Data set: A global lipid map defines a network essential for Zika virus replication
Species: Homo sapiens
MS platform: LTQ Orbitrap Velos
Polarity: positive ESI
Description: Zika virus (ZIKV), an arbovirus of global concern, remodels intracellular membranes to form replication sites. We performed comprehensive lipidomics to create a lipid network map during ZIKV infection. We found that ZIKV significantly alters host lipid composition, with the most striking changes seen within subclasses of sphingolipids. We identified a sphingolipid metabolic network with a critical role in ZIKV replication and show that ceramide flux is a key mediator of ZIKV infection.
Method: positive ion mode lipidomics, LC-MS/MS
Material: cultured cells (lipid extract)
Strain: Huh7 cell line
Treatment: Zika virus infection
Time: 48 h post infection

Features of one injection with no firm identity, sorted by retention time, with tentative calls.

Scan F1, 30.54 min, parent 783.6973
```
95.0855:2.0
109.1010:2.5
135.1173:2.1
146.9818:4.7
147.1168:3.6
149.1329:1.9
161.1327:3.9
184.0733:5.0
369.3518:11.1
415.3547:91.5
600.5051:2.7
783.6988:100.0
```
Tentatively the lipid CE 26:2 (C53H92O2, [M+Na]+). Confidence 0.57.
Fragment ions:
- 783.6988 C53H92NaO2+ precursor
- 415.3547 C26H48NaO2+
- 369.3518 C27H45+
- 161.1327 C12H17+

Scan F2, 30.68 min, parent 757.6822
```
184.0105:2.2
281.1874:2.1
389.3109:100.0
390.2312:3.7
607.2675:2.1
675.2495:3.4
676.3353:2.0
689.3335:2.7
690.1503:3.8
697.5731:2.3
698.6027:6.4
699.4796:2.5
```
Ion formula probably C51H90NaO2+. A better scan would help confirm this. Some main peaks are unassigned, so the spectrum may be mixed.

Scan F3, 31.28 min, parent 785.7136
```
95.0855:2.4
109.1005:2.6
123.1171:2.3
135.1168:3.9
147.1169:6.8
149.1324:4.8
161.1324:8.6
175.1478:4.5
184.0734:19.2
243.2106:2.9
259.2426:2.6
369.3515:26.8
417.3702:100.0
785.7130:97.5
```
Likely the lipid CE 26:1 (C53H94O2, [M+Na]+). Confidence 0.71.
Fragment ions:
- 785.7130 C53H94NaO2+ precursor
- 417.3702 C26H50NaO2+
- 369.3515 C27H45+
- 175.1478 C13H19+
- 161.1324 C12H17+
- 149.1324 C11H17+
- 147.1169 C11H15+

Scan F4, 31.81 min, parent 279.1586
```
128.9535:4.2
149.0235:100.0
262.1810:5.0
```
Likely formula C16H22O4 ([M+H]+, ion C16H23O4+). Confidence 0.98.
Candidates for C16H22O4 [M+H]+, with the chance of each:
- Dibutyl phthalate, CCCCOC(=O)c1ccccc1C(=O)OCCCC (0.30)
- Diisobutyl phthalate, CC(C)COC(=O)c1ccccc1C(=O)OCC(C)C (0.11)
- MEHP, CCCCC(CC)COC(=O)c1ccccc1C(=O)O (0.07)
- Octyl hydrogen phthalate, CCCCCCCCOC(=O)c1ccccc1C(=O)O (0.05)
- something else (0.47)
Fragment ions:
- 149.0235 C8H5O3+

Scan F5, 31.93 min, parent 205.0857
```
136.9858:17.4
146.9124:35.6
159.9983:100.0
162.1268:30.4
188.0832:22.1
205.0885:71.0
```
Ion formula probably C12H13O3+.

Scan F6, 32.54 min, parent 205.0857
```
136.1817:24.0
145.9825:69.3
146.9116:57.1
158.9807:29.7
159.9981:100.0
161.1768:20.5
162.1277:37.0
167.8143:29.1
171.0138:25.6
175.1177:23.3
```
Formula: undetermined. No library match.

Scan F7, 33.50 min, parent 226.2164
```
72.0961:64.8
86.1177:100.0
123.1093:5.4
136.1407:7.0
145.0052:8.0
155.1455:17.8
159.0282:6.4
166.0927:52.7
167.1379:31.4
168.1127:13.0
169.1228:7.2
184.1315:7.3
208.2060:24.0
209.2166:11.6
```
Losses from the precursor: H2O to 208.2060. Formula: undetermined. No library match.
